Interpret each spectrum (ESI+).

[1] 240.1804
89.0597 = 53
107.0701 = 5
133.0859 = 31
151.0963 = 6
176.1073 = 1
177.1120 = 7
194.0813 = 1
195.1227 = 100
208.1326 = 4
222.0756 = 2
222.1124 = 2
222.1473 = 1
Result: By mass alone: 151.0963 C6H15O4+. No formula scored well. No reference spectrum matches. Eluted at 116 s.

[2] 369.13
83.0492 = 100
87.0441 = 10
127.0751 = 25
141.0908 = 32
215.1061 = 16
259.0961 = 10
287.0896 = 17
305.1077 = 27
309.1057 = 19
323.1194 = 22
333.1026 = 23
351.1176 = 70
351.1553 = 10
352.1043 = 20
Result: By mass alone: 141.0908 C8H13O2+, 127.0751 C7H11O2+, 87.0441 C4H7O2+, 83.0492 C5H7O+. No formula scored well. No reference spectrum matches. Eluted at 117 s.

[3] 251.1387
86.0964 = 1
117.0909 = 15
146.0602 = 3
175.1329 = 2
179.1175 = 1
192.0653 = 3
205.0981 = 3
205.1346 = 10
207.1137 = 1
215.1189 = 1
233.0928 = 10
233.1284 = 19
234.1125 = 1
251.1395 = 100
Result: By mass alone: 117.0909 C6H13O2+, 86.0964 C5H12N+. No formula scored well. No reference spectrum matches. Eluted at 119 s.

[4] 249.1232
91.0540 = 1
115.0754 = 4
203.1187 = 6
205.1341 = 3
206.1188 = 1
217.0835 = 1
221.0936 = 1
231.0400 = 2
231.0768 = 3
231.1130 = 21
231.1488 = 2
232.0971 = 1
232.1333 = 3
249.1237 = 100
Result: By mass alone: 115.0754 C6H11O2+. No formula scored well. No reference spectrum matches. Eluted at 125 s.

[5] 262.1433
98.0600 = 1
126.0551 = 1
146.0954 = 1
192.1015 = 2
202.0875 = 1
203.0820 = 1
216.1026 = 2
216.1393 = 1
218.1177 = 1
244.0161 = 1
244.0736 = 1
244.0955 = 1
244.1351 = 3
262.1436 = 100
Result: By mass alone: 126.0551 C6H8NO2+, 98.0600 C5H8NO+. No formula scored well. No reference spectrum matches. Eluted at 121 s.

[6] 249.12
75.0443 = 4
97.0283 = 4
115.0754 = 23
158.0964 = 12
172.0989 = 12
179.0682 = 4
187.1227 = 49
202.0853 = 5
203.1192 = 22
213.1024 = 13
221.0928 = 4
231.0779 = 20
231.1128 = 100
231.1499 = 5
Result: By mass alone: 115.0754 C6H11O2+. No formula scored well. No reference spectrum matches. Eluted at 119 s.

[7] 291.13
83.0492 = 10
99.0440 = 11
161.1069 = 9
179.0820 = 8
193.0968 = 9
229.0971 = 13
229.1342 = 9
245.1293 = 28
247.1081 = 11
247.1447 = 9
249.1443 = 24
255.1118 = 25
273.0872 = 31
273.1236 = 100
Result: By mass alone: 161.1069 C10H13N2+, 99.0440 C5H7O2+, 83.0492 C5H7O+. No formula scored well. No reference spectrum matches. Eluted at 123 s.

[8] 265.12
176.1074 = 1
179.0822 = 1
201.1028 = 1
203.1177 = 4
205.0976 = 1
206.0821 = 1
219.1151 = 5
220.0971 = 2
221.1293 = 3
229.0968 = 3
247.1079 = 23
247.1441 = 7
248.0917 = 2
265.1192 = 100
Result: No formula scored well. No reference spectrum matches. Eluted at 120 s.

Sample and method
Source given for the study: environmental samples
Mass spectrometer: Q Exactive
Preparation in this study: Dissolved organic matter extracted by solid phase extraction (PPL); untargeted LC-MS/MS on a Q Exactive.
Sample metadata: setting: coral reef incubation experiment; extract: solid phase extraction PPL; material: coral reef dissolved organic matter (PPL extract)
Project: Coral reef DOM - REACTOME Hawaii 2017
